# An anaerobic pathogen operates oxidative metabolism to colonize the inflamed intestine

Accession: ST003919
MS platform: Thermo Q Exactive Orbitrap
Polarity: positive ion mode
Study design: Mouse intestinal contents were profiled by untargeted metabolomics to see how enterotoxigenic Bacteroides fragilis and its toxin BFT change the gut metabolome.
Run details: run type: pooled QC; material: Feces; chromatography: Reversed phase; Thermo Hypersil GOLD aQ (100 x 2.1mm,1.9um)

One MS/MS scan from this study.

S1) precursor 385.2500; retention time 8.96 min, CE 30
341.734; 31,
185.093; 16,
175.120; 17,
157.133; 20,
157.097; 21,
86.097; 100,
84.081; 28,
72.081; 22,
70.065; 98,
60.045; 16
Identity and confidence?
Fragments with one fitting formula: 157.133 C8H17N2O+, 157.097 C7H13N2O2+, 86.097 C5H12N+, 84.081 C5H10N+, 72.081 C4H10N+, 70.065 C4H8N+, 60.045 C2H6NO+. Possible markers: 86.097 (leucine or isoleucine immonium), 84.081 (lysine or pipecolate immonium), 70.065 (proline immonium). Formula: undetermined. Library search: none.
